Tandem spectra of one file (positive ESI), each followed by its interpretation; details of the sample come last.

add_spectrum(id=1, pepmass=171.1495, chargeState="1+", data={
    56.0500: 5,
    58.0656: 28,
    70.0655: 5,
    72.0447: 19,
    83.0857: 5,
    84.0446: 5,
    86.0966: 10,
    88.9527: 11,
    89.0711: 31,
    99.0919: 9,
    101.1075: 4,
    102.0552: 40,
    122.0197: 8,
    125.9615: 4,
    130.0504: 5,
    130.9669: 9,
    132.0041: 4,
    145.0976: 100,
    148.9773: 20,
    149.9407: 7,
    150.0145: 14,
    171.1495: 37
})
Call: Best ion formula, uncertain: C9H19N2O+. A better scan would help confirm this. Some main peaks are unassigned, so the spectrum may be mixed. Elutes at 234 s.

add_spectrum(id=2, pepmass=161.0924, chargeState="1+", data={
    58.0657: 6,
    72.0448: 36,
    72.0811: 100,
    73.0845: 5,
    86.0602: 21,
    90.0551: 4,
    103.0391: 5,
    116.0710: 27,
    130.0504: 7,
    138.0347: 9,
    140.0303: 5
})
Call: C6H13N2O3+; most likely C6H12N2O3 as [M+H]+. No structure assigned. Estimated probability 0.90. Elutes at 242 s.
Possible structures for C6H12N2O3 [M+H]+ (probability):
  alanyl-L-alanine, CC(N)C(=O)NC(C)C(=O)O 12%
  beta-Ala-Ala, CC(NC(=O)CCN)C(=O)O 3%
  not listed 85%
Fragment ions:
  58.0657 C3H8N+
  72.0448 C3H6NO+ (C3H7NO2 lost)
  72.0811 C4H10N+ (C2H3NO3 lost)
  86.0602 C4H8NO+ (C2H5NO2 lost)
  90.0551 C3H8NO2+ (C3H5NO lost)
  103.0391 C4H7O3+ (C2H6N2 lost)
  116.0710 C5H10NO2+ (CH3NO lost)
  130.0504 C5H8NO3+ (CH5N lost)

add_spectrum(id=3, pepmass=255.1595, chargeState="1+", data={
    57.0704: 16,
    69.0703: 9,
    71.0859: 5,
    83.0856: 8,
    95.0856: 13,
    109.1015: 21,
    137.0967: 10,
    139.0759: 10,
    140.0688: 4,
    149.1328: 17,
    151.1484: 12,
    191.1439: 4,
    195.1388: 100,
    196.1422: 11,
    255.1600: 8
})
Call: C14H23O4+; most likely C14H22O4 as [M+H]+. No structure assigned. Estimated probability 0.87. Elutes at 249 s.
Fragment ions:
  57.0704 C4H9+
  69.0703 C5H9+
  71.0859 C5H11+
  83.0856 C6H11+
  95.0856 C7H11+
  109.1015 C8H13+
  137.0967 C9H13O+
  139.0759 C8H11O2+
  149.1328 C11H17+
  151.1484 C11H19+
  191.1439 C13H19O+ (CH2O2 + H2O lost)
  195.1388 C12H19O2+ (C2H4O2 lost)
  255.1600 C14H23O4+ precursor

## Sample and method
Source: Mus musculus
Acquired on: Q Exactive
Preparation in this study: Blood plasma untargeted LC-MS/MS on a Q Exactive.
Sample: material: blood plasma; time: 10 weeks
Dataset: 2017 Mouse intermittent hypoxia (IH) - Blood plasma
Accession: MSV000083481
